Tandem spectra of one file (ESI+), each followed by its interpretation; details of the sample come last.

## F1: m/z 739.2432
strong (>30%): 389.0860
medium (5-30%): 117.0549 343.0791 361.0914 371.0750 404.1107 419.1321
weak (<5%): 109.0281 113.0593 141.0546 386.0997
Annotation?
[M+H]+ of C34H42O18; a weak lead is COC(=O)CC(C)(O)CC(=O)OCC1OC(Oc2c(-c3ccc(OC)c(OC)c3)oc3c(OC)c(OC)c(OC)c(OC)c3c2=O)C(O)C(O)C1O or something close to it.
Possible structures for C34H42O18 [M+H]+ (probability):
COC(=O)CC(C)(O)CC(=O)OCC1OC(Oc2c(-c3ccc(OC)c(OC)c3)oc3c(OC)c(OC)c(OC)c(OC)c3c2=O)C(O)C(O)C1O 0.24
COC(=O)CC(C)(O)CC(=O)OC1C(CO)OC(Oc2c(-c3ccc(OC)c(OC)c3)oc3c(OC)c(OC)c(OC)c(OC)c3c2=O)C(O)C1O 0.09
none of these 0.67

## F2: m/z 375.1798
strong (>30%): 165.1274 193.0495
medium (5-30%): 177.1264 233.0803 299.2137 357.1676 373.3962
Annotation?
[M+H]+ of C21H26O6; best candidate, uncertain: CC(=CCc1c(O)c(C)c2c(c1O)C(=O)OC2)CCC=C(C)CCC(=O)O.
Possible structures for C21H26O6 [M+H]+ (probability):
CC(=CCc1c(O)c(C)c2c(c1O)C(=O)OC2)CCC=C(C)CCC(=O)O 0.66
none of these 0.34

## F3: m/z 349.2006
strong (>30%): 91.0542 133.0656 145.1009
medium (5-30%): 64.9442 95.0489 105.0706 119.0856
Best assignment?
Best ion formula, uncertain: C20H29O5+.
Possible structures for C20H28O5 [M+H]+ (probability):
CCC=CCC1C(=O)C=CC1(CCCCC1CCC(=O)O1)OC(C)=O 0.18
none of these 0.82

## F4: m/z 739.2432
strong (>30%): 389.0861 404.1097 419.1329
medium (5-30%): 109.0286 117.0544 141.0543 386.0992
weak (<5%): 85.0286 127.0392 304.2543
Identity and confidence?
[M+H]+ of C34H42O18; a weak lead is COC(=O)CC(C)(O)CC(=O)OCC1OC(Oc2c(-c3ccc(OC)c(OC)c3)oc3c(OC)c(OC)c(OC)c(OC)c3c2=O)C(O)C(O)C1O or something close to it.
Possible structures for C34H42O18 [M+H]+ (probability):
COC(=O)CC(C)(O)CC(=O)OCC1OC(Oc2c(-c3ccc(OC)c(OC)c3)oc3c(OC)c(OC)c(OC)c(OC)c3c2=O)C(O)C(O)C1O 0.24
COC(=O)CC(C)(O)CC(=O)OC1C(CO)OC(Oc2c(-c3ccc(OC)c(OC)c3)oc3c(OC)c(OC)c(OC)c(OC)c3c2=O)C(O)C1O 0.09
none of these 0.67

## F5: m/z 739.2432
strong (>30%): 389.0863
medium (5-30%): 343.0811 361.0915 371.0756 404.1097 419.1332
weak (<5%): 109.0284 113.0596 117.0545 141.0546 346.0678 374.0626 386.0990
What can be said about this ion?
[M+H]+ of C34H42O18; a weak lead is COC(=O)CC(C)(O)CC(=O)OCC1OC(Oc2c(-c3ccc(OC)c(OC)c3)oc3c(OC)c(OC)c(OC)c(OC)c3c2=O)C(O)C(O)C1O or something close to it.
Possible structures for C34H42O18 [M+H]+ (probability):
COC(=O)CC(C)(O)CC(=O)OCC1OC(Oc2c(-c3ccc(OC)c(OC)c3)oc3c(OC)c(OC)c(OC)c(OC)c3c2=O)C(O)C(O)C1O 0.24
COC(=O)CC(C)(O)CC(=O)OC1C(CO)OC(Oc2c(-c3ccc(OC)c(OC)c3)oc3c(OC)c(OC)c(OC)c(OC)c3c2=O)C(O)C1O 0.09
none of these 0.67

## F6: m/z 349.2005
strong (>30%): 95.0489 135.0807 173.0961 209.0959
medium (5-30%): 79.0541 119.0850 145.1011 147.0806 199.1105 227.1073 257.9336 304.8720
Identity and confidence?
Fragment formulas: 173.0961 C12H13O+, 147.0806 C10H11O+, 135.0807 C9H11O+, 95.0489 C6H7O+. Likely formula C20H28O5 ([M+H]+, ion C20H29O5+).

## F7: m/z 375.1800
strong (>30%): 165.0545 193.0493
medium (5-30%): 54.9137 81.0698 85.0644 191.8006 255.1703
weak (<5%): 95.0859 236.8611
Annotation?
Fragments: 193.0493 C10H9O4+, 165.0545 C9H9O3+, 81.0698 C6H9+. Likely formula C21H26O6 ([M+H]+, ion C21H27O6+). Likely class: Prenol lipids.
Possible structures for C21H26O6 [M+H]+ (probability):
CC(=CCc1c(O)c(C)c2c(c1O)C(=O)OC2)CCC=C(C)CCC(=O)O 0.49
none of these 0.51

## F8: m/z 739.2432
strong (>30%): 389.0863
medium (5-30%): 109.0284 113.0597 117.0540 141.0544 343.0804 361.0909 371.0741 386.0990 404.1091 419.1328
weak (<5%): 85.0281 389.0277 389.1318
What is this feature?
[M+H]+ of C34H42O18; a weak lead is COC(=O)CC(C)(O)CC(=O)OCC1OC(Oc2c(-c3ccc(OC)c(OC)c3)oc3c(OC)c(OC)c(OC)c(OC)c3c2=O)C(O)C(O)C1O or something close to it.
Possible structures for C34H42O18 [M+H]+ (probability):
COC(=O)CC(C)(O)CC(=O)OCC1OC(Oc2c(-c3ccc(OC)c(OC)c3)oc3c(OC)c(OC)c(OC)c(OC)c3c2=O)C(O)C(O)C1O 0.24
COC(=O)CC(C)(O)CC(=O)OC1C(CO)OC(Oc2c(-c3ccc(OC)c(OC)c3)oc3c(OC)c(OC)c(OC)c(OC)c3c2=O)C(O)C1O 0.09
none of these 0.67

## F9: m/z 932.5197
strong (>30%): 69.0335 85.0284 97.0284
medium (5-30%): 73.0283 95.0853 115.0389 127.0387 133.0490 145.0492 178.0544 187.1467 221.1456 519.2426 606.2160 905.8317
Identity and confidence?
Likely formula C46H74O18 ([M+NH4]+, ion C46H78NO18+). Likely class: Prenol lipids. A better scan would help confirm this.

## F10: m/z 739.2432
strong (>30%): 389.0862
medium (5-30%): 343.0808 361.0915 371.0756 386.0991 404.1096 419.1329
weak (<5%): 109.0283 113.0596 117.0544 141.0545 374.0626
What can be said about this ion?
[M+H]+ of C34H42O18; a weak lead is COC(=O)CC(C)(O)CC(=O)OCC1OC(Oc2c(-c3ccc(OC)c(OC)c3)oc3c(OC)c(OC)c(OC)c(OC)c3c2=O)C(O)C(O)C1O or something close to it.
Possible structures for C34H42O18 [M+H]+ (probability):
COC(=O)CC(C)(O)CC(=O)OCC1OC(Oc2c(-c3ccc(OC)c(OC)c3)oc3c(OC)c(OC)c(OC)c(OC)c3c2=O)C(O)C(O)C1O 0.24
COC(=O)CC(C)(O)CC(=O)OC1C(CO)OC(Oc2c(-c3ccc(OC)c(OC)c3)oc3c(OC)c(OC)c(OC)c(OC)c3c2=O)C(O)C1O 0.09
none of these 0.67

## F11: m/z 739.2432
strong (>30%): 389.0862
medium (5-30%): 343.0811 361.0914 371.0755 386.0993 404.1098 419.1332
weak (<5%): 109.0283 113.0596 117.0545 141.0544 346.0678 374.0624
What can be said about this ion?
Main product ions: 389.0862 C19H17O9+, 361.0914 C18H17O8+. [M+H]+ of C34H42O18; a weak lead is COC(=O)CC(C)(O)CC(=O)OCC1OC(Oc2c(-c3ccc(OC)c(OC)c3)oc3c(OC)c(OC)c(OC)c(OC)c3c2=O)C(O)C(O)C1O or something close to it.
Possible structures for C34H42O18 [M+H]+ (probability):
COC(=O)CC(C)(O)CC(=O)OCC1OC(Oc2c(-c3ccc(OC)c(OC)c3)oc3c(OC)c(OC)c(OC)c(OC)c3c2=O)C(O)C(O)C1O 0.24
COC(=O)CC(C)(O)CC(=O)OC1C(CO)OC(Oc2c(-c3ccc(OC)c(OC)c3)oc3c(OC)c(OC)c(OC)c(OC)c3c2=O)C(O)C1O 0.09
none of these 0.67

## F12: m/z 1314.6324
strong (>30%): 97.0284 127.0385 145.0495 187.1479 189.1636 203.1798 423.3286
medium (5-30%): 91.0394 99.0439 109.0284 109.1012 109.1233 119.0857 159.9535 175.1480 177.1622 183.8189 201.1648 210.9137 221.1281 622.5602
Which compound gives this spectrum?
[M+NH4]+ of C60H96O30; a weak lead is CC1(C)CCC2(C(=O)OC3OC(COC4OC(CO)C(O)C(O)C4OC4OC(CO)C(O)C(O)C4O)C(O)C(OC4OC(CO)C(O)C(O)C4O)C3O)CCC3(C)C(=CCC4C5(C)CCC(OC6OC(CO)C(O)C(O)C6O)C(C)(C(=O)O)C5CCC43C)C2C1 or something close to it.
Possible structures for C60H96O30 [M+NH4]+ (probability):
CC1(C)CCC2(C(=O)OC3OC(COC4OC(CO)C(O)C(O)C4OC4OC(CO)C(O)C(O)C4O)C(O)C(OC4OC(CO)C(O)C(O)C4O)C3O)CCC3(C)C(=CCC4C5(C)CCC(OC6OC(CO)C(O)C(O)C6O)C(C)(C(=O)O)C5CCC43C)C2C1 0.22
CC1(C)CCC2(C(=O)OC3OC(COC4OC(COC5OC(CO)C(O)C(O)C5O)C(O)C(O)C4O)C(O)C(OC4OC(CO)C(O)C(O)C4O)C3O)CCC3(C)C(=CCC4C5(C)CCC(OC6OC(CO)C(O)C(O)C6O)C(C)(C(=O)O)C5CCC43C)C2C1 0.18
CC1OC(OC2C(CO)OC(OCC3OC(OC(=O)C45CCC(C)(C)CC4C4=CCC6C7(C)CC(O)C(OC8OC(CO)C(O)C(O)C8O)C(C)(C(=O)O)C7CCC6(C)C4(C)CC5)C(OC4OC(CO)C(O)C(O)C4O)C(O)C3O)C(O)C2O)C(O)C(O)C1O 0.03
CC1(C)CCC2(C(=O)OC3OC(COC4OC(CO)C(O)C(O)C4O)C(O)C(OC4OC(CO)C(O)C(O)C4OC4OC(CO)C(O)C(O)C4O)C3O)CCC3(C)C(=CCC4C5(C)CCC(O)C(C)(C(=O)OC6OC(CO)C(O)C(O)C6O)C5CCC43C)C2C1 0.03
none of these 0.54

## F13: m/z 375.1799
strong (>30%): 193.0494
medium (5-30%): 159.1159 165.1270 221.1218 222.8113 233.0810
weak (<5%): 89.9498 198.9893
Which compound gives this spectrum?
[M+H]+ of C21H26O6; best candidate, uncertain: CC(=CCc1c(O)c(C)c2c(c1O)C(=O)OC2)CCC=C(C)CCC(=O)O.
Possible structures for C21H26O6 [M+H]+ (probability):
CC(=CCc1c(O)c(C)c2c(c1O)C(=O)OC2)CCC=C(C)CCC(=O)O 0.64
none of these 0.36

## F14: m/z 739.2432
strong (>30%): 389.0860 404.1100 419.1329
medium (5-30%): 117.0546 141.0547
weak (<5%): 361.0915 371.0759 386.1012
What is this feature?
Fragments: 419.1329 C21H23O9+, 389.0860 C19H17O9+, 141.0547 C7H9O3+, 117.0546 C5H9O3+. [M+H]+ of C34H42O18; a weak lead is COC(=O)CC(C)(O)CC(=O)OCC1OC(Oc2c(-c3ccc(OC)c(OC)c3)oc3c(OC)c(OC)c(OC)c(OC)c3c2=O)C(O)C(O)C1O or something close to it.
Possible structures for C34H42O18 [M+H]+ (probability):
COC(=O)CC(C)(O)CC(=O)OCC1OC(Oc2c(-c3ccc(OC)c(OC)c3)oc3c(OC)c(OC)c(OC)c(OC)c3c2=O)C(O)C(O)C1O 0.24
COC(=O)CC(C)(O)CC(=O)OC1C(CO)OC(Oc2c(-c3ccc(OC)c(OC)c3)oc3c(OC)c(OC)c(OC)c(OC)c3c2=O)C(O)C1O 0.09
none of these 0.67

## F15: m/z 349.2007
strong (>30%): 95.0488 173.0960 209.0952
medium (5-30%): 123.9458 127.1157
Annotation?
Composition C20H29O5+; not identified further. A better scan would help confirm this. Much of the strong signal is not assigned to this ion.

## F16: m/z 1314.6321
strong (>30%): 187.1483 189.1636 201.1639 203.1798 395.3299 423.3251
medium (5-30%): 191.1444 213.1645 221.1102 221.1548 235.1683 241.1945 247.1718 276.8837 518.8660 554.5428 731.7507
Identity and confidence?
Best ion formula, uncertain: C60H100NO30+.
Possible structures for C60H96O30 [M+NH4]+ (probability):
CC1(C)CCC2(C(=O)OC3OC(COC4OC(CO)C(O)C(O)C4OC4OC(CO)C(O)C(O)C4O)C(O)C(OC4OC(CO)C(O)C(O)C4O)C3O)CCC3(C)C(=CCC4C5(C)CCC(OC6OC(CO)C(O)C(O)C6O)C(C)(C(=O)O)C5CCC43C)C2C1 0.08
CC1(C)CCC2(C(=O)OC3OC(COC4OC(COC5OC(CO)C(O)C(O)C5O)C(O)C(O)C4O)C(O)C(OC4OC(CO)C(O)C(O)C4O)C3O)CCC3(C)C(=CCC4C5(C)CCC(OC6OC(CO)C(O)C(O)C6O)C(C)(C(=O)O)C5CCC43C)C2C1 0.03
none of these 0.89

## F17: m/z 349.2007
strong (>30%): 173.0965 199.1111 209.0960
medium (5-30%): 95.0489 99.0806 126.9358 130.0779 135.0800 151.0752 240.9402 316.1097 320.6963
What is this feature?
Fragments: 199.1111 C14H15O+, 173.0965 C12H13O+, 151.0752 C9H11O2+, 135.0800 C9H11O+, 99.0806 C6H11O+, 95.0489 C6H7O+. Likely formula C20H28O5 ([M+H]+, ion C20H29O5+).

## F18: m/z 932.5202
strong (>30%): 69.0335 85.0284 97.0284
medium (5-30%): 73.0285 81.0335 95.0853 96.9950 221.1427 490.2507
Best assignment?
Likely formula C46H74O18 ([M+NH4]+, ion C46H78NO18+). A better scan would help confirm this.

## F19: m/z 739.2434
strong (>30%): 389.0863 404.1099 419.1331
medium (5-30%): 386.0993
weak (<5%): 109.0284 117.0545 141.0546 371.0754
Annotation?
Peaks explained: 419.1331 C21H23O9+, 389.0863 C19H17O9+, 141.0546 C7H9O3+, 117.0545 C5H9O3+. [M+H]+ of C34H42O18; a weak lead is COC(=O)CC(C)(O)CC(=O)OCC1OC(Oc2c(-c3ccc(OC)c(OC)c3)oc3c(OC)c(OC)c(OC)c(OC)c3c2=O)C(O)C(O)C1O or something close to it.
Possible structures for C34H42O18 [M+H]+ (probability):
COC(=O)CC(C)(O)CC(=O)OCC1OC(Oc2c(-c3ccc(OC)c(OC)c3)oc3c(OC)c(OC)c(OC)c(OC)c3c2=O)C(O)C(O)C1O 0.24
COC(=O)CC(C)(O)CC(=O)OC1C(CO)OC(Oc2c(-c3ccc(OC)c(OC)c3)oc3c(OC)c(OC)c(OC)c(OC)c3c2=O)C(O)C1O 0.09
none of these 0.67

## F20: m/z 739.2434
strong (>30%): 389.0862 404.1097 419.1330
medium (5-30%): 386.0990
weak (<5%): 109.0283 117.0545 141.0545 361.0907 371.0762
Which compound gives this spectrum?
[M+H]+ of C34H42O18; a weak lead is COC(=O)CC(C)(O)CC(=O)OCC1OC(Oc2c(-c3ccc(OC)c(OC)c3)oc3c(OC)c(OC)c(OC)c(OC)c3c2=O)C(O)C(O)C1O or something close to it.
Possible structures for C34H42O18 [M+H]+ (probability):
COC(=O)CC(C)(O)CC(=O)OCC1OC(Oc2c(-c3ccc(OC)c(OC)c3)oc3c(OC)c(OC)c(OC)c(OC)c3c2=O)C(O)C(O)C1O 0.24
COC(=O)CC(C)(O)CC(=O)OC1C(CO)OC(Oc2c(-c3ccc(OC)c(OC)c3)oc3c(OC)c(OC)c(OC)c(OC)c3c2=O)C(O)C1O 0.09
none of these 0.67

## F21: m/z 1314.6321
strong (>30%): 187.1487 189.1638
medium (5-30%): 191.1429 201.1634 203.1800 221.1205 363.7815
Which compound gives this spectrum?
Best ion formula, uncertain: C60H100NO30+.
Possible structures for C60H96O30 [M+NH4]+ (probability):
CC1(C)CCC2(C(=O)OC3OC(COC4OC(CO)C(O)C(O)C4OC4OC(CO)C(O)C(O)C4O)C(O)C(OC4OC(CO)C(O)C(O)C4O)C3O)CCC3(C)C(=CCC4C5(C)CCC(OC6OC(CO)C(O)C(O)C6O)C(C)(C(=O)O)C5CCC43C)C2C1 0.11
CC1(C)CCC2(C(=O)OC3OC(COC4OC(CO)C(O)C(O)C4OC4OC(CO)C(O)C(O)C4O)C(O)C(OC4OC(CO)C(O)C(O)C4O)C3O)CCC3(C)C(=CCC4C5(C)CCC(O)C(C)(C(=O)OC6OC(CO)C(O)C(O)C6O)C5CCC43C)C2C1 0.03
none of these 0.86

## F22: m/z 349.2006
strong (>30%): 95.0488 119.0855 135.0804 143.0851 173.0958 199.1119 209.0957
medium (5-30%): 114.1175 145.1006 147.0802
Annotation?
Fragment formulas: 173.0958 C12H13O+, 135.0804 C9H11O+, 119.0855 C9H11+, 95.0488 C6H7O+. Likely formula C20H28O5 ([M+H]+, ion C20H29O5+).
